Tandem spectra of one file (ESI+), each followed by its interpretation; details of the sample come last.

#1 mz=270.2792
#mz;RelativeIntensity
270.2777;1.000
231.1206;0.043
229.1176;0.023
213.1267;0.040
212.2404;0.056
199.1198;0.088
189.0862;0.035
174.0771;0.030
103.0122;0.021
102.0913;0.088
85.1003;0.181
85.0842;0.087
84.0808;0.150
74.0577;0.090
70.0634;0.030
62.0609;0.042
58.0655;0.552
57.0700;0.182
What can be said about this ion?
Fragments: 85.1003 C6H13+, 84.0808 C5H10N+, 58.0655 C3H8N+, 57.0700 C4H9+. Likely formula C17H36NO ([M]+, ion C17H36NO+). (p = 0.84). tR 9.1 min.
Structure candidates for C17H36NO [M]+, most likely first: dodecyl-[(E)-3-hydroxyprop-1-enyl]-dimethylazanium, CCCCCCCCCCCC[N+](C)(C)C=CCO, p=0.27 | dodecyl-dimethyl-(oxiran-2-ylmethyl)azanium, CCCCCCCCCCCC[N+](C)(C)CC1CO1, p=0.10 | dodecyl-dimethyl-(2-oxopropyl)azanium, CCCCCCCCCCCC[N+](C)(C)CC(C)=O, p=0.04 | not listed, p=0.59

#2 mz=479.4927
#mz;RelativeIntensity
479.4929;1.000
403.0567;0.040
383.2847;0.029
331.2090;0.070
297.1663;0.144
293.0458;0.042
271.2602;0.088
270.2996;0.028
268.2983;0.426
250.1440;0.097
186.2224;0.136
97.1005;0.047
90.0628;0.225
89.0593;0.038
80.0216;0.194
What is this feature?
Ion formula probably C31H63N2O+. This scan alone may not settle the call. tR 12.1 min.

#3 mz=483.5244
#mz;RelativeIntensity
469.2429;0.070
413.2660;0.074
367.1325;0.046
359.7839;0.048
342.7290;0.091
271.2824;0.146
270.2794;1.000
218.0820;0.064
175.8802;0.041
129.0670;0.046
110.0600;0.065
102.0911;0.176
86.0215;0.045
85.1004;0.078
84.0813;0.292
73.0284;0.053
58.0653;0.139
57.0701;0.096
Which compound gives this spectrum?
Formula candidates: C31H67N2O+ 0.42. Low-mass fragments fit 85.1004 C6H13+, 84.0813 C5H10N+, 73.0284 C3H5O2+, 58.0653 C3H8N+, 57.0701 C4H9+. Possible markers: 84.0813 (lysine or pipecolate immonium). tR 1.7 min.

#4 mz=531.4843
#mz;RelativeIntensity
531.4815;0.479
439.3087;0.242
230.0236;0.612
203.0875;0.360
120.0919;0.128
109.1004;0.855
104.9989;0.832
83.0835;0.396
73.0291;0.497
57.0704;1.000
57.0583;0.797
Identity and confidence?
Low-mass fragments fit 109.1004 C8H13+, 73.0291 C3H5O2+, 57.0704 C4H9+. tR 11.2 min.

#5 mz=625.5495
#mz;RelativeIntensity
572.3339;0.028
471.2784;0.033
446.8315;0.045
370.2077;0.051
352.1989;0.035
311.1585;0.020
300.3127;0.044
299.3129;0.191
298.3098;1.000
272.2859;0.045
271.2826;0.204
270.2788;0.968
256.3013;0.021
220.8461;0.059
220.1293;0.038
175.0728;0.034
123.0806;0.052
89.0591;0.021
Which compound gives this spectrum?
Formula candidates: C37H73N2O5+ 0.09. Low-mass fragments fit 123.0806 C8H11O+. tR 5.0 min.

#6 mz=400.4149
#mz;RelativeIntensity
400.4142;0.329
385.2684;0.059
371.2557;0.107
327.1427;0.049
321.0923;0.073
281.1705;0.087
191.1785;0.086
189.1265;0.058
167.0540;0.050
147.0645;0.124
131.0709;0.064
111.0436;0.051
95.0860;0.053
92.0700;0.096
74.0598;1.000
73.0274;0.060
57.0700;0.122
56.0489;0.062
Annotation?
Ion formula probably C25H54NO2+. (p = 0.69). tR 6.8 min.

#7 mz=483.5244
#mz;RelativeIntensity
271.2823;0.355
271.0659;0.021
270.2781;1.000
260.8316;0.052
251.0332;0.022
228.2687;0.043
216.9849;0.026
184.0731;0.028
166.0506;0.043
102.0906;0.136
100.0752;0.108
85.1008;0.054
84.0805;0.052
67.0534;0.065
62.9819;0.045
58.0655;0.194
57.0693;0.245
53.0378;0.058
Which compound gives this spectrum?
Low-mass fragments fit 85.1008 C6H13+, 67.0534 C5H7+, 58.0655 C3H8N+, 57.0693 C4H9+, 53.0378 C4H5+. tR 2.7 min.

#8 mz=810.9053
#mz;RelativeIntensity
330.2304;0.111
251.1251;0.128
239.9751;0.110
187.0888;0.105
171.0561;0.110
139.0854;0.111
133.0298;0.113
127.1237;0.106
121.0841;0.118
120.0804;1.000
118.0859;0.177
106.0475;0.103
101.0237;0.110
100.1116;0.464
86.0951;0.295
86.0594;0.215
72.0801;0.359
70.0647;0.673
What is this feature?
Low-mass fragments fit 120.0804 C8H10N+, 100.1116 C6H14N+, 86.0594 C4H8NO+, 72.0801 C4H10N+, 70.0647 C4H8N+. Possible markers: 120.0804 (phenylalanine immonium), 70.0647 (proline immonium). tR 1.2 min.

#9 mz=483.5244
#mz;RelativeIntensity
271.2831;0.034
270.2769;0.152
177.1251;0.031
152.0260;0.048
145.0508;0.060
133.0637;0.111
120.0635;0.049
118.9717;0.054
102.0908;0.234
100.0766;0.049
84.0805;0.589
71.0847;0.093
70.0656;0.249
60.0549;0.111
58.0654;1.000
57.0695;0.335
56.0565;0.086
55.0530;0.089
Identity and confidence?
Formula candidates: C31H67N2O+ 0.50. If right, neutral C31H66N2O, [M+H]+. Low-mass fragments fit 84.0805 C5H10N+, 71.0847 C5H11+, 70.0656 C4H8N+, 58.0654 C3H8N+, 57.0695 C4H9+. Possible markers: 84.0805 (lysine or pipecolate immonium), 70.0656 (proline immonium). tR 5.4 min.

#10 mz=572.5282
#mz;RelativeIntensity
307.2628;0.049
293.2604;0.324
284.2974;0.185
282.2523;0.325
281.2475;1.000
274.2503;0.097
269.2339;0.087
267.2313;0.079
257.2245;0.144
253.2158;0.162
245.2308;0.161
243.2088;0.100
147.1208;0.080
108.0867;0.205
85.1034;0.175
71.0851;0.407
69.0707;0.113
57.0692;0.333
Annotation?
Low-mass fragments fit 71.0851 C5H11+, 69.0707 C5H9+, 57.0692 C4H9+. tR 12.3 min.

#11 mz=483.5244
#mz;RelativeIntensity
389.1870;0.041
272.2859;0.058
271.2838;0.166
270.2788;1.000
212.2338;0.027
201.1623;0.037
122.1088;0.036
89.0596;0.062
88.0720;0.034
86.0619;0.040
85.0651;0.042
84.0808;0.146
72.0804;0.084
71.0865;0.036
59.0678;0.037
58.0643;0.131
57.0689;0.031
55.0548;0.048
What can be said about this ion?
Formula candidates: C31H67N2O+ 0.48. Low-mass fragments fit 89.0596 C4H9O2+, 84.0808 C5H10N+, 72.0804 C4H10N+, 58.0643 C3H8N+. tR 6.9 min.

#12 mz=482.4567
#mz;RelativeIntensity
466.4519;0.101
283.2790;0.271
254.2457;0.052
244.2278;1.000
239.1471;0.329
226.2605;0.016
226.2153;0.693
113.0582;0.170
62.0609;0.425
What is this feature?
Ion formula probably C30H60NO3+. This spectrum alone may not be enough to confirm it. (p = 0.57). tR 11.0 min.

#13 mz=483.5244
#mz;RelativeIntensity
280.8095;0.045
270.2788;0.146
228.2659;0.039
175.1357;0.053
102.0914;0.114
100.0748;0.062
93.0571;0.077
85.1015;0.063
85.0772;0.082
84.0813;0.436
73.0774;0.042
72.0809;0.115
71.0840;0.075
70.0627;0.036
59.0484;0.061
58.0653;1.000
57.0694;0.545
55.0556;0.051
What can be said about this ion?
Formula candidates: C31H67N2O+ 0.44. Low-mass fragments fit 102.0914 C5H12NO+, 84.0813 C5H10N+, 72.0809 C4H10N+, 58.0653 C3H8N+, 57.0694 C4H9+. Possible markers: 84.0813 (lysine or pipecolate immonium). tR 14.7 min.

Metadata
Organism or sample type: Tunicata
Acquired on: 6545 Q-TOF LC/MS
Preparation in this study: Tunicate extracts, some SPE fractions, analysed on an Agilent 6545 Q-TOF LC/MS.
Material: tunicate
Method: Agilent 6545 Q-TOF LC/MS
Project: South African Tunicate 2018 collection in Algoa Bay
